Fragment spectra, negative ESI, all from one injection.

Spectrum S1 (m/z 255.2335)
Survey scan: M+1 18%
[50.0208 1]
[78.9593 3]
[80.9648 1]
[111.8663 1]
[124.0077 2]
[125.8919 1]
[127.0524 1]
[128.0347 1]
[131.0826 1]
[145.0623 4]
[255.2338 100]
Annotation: Tentative composition C16H31O2-. RT 1.2 min. Collision energy 40.

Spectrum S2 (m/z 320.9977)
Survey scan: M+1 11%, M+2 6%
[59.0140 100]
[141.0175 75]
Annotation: Likely salt cluster ion: C6H12O10PNa2-. A better scan would help confirm this. Confidence 0.94. RT 1.5 min. Collision energy 40.

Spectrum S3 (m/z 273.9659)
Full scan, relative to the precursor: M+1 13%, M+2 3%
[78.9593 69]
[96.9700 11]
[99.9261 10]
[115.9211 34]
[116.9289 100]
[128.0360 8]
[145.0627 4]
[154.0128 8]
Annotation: Likely inorganic or metal-containing ion. Confidence 0.80. RT 1.2 min. Collision energy 40.

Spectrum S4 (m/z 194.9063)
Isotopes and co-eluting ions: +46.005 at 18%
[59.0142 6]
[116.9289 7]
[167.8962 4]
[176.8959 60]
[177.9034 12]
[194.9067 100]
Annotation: Likely inorganic or metal-containing ion. Confidence 0.80. RT 0.9 min. Collision energy 40.

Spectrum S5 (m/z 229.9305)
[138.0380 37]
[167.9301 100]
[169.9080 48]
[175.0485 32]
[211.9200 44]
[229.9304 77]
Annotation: Likely inorganic or metal-containing ion. Confidence 0.65. RT 1.0 min. Collision energy 40.

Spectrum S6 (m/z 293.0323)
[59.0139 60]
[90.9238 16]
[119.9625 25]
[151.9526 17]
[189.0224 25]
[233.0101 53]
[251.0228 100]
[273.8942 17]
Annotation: Neutral losses: C2H2O to 251.0228, C2H4O2 to 233.0101. RT 1.5 min. Collision energy 40.

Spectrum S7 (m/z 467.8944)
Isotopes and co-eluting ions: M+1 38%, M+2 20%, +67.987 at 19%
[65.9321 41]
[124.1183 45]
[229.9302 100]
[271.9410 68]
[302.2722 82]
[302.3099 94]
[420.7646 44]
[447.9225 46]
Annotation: Likely inorganic or metal-containing ion. A better scan would help confirm this. Confidence 0.78. RT 1.5 min. Collision energy 40.

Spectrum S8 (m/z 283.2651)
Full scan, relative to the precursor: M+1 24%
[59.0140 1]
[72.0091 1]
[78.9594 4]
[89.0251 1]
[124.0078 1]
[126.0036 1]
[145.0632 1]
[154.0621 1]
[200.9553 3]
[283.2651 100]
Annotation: Likely formula C18H36O2 ([M-H]-, ion C18H35O2-). RT 1.2 min. Collision energy 40.

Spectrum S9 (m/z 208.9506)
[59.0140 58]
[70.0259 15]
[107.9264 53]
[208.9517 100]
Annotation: Likely inorganic or metal-containing ion. A better scan would help confirm this. Confidence 0.78. RT 1.1 min. Collision energy 40.

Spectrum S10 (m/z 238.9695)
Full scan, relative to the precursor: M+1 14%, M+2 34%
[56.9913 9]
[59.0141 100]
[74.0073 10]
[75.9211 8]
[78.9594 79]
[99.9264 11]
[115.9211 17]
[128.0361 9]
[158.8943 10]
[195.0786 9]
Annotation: Formula candidates: C9H4ClN2O2S- (50% of fragment height). Top candidate: [M-H]- of C9H5ClN2O2S. RT 1.1 min. Collision energy 40.

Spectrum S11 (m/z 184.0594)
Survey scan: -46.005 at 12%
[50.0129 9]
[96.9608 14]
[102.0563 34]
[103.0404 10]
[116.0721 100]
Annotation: Not annotated. RT 1.5 min. Collision energy 40.

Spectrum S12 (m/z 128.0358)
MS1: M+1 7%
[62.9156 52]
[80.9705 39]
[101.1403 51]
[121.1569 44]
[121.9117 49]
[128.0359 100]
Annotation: Tentative composition C5H6NO3-. Much of the strong signal is not assigned to this ion. RT 1.1 min. Collision energy 40.

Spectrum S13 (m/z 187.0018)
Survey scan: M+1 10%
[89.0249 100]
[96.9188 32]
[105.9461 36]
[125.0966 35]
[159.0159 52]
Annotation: Tentative composition C3H8O7P-. A better scan would help confirm this. Much of the strong signal is not assigned to this ion. RT 1.5 min. Collision energy 40.

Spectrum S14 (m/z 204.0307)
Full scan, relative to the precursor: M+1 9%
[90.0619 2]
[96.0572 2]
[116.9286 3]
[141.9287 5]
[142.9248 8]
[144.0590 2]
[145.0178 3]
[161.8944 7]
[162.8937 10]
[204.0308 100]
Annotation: Likely inorganic or metal-containing ion. Confidence 0.80. RT 0.9 min. Collision energy 40.

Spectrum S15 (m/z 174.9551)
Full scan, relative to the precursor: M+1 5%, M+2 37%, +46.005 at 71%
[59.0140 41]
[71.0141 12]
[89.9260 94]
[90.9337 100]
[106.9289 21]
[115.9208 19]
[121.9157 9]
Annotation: Likely inorganic or metal-containing ion. Confidence 0.80. RT 0.9 min. Collision energy 40.

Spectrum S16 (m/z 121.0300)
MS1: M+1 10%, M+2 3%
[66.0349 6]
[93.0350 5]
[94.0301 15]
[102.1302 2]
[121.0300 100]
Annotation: Likely formula C7H6O2 ([M-H]-, ion C7H5O2-). RT 1.4 min. Collision energy 40.

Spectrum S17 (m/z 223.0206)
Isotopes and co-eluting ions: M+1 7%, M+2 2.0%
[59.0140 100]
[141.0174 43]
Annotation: Likely salt cluster ion: C6H9O6Na2-. Confidence 0.97. RT 1.5 min. Collision energy 40.

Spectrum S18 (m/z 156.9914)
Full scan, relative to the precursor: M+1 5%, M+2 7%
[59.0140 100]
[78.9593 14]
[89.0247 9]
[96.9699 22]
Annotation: Neutral losses: C2H4O2 to 96.9699, H3PO4 to 59.0140. RT 1.2 min. Collision energy 40.

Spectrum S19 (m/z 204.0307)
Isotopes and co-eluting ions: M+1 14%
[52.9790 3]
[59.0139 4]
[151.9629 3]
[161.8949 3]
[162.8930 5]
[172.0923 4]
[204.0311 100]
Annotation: Tentative composition C10H6NO4-. RT 1.4 min. Collision energy 40.

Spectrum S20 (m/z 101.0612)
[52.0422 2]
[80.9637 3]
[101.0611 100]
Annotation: Composition C5H9O2-; not identified further. A better scan would help confirm this. RT 1.1 min. Collision energy 40.

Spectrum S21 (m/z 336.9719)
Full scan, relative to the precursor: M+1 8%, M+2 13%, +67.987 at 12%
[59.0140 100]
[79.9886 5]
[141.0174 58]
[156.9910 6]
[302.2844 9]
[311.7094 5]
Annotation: Likely salt cluster ion: C8H12O8NaK2-. Confidence 0.82. RT 1.5 min. Collision energy 40.

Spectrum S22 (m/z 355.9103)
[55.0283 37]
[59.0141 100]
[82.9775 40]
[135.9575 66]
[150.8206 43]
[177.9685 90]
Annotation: Likely inorganic or metal-containing ion. A better scan would help confirm this. Confidence 0.78. RT 0.9 min. Collision energy 40.

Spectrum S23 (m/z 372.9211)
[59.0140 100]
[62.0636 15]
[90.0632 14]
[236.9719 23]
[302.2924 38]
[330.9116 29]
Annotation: Neutral losses: C2H2O to 330.9116. RT 1.0 min. Collision energy 40.

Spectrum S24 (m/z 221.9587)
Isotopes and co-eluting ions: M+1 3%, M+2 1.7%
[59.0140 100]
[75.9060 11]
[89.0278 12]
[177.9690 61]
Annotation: Likely inorganic or metal-containing ion. A better scan would help confirm this. Confidence 0.78. RT 1.1 min. Collision energy 40.

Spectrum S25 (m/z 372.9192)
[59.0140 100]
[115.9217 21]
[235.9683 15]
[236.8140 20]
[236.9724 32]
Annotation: Likely inorganic or metal-containing ion. Confidence 0.65. RT 1.0 min. Collision energy 40.

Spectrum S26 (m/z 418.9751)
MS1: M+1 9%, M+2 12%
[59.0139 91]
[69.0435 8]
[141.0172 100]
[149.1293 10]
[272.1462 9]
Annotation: Likely salt cluster ion: C8H15O12PNa2K-. A better scan would help confirm this. Confidence 0.75. RT 1.5 min. Collision energy 40.

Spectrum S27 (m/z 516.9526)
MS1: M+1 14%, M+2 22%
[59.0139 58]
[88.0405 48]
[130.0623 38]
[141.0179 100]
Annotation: Likely salt cluster ion: C10H18O14PNa2K2-. Confidence 0.72. RT 1.3 min. Collision energy 40.

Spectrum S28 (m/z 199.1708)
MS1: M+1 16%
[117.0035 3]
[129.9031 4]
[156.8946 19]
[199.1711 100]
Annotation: Composition C12H23O2-; not identified further. RT 0.9 min. Collision energy 40.

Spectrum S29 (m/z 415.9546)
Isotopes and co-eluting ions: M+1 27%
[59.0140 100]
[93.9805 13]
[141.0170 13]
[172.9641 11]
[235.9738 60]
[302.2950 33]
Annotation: Likely salt cluster ion: C8H14NO10PNaK2-. Confidence 0.92. RT 1.3 min. Collision energy 40.

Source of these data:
Organism or sample type: Mus musculus
MS platform: Thermo Q Exactive HF hybrid Orbitrap
Preparation in this study: Cortex ground in liquid nitrogen, extracted with 80% methanol, diluted to 53% methanol, centrifuged. Reversed-phase UHPLC (Hypersil GOLD aQ) on Q Exactive HF, positive and negative modes; Compound Discoverer 3.1.
Genotype: wild type
Material: anterior cingulate cortex
Strain: C57 (wild-type control for Shank3b)
Run details: chromatography: Reversed phase; Thermo Hypersil GOLD aQ (100 x 2.1mm,1.9um); treatment: WT
Title: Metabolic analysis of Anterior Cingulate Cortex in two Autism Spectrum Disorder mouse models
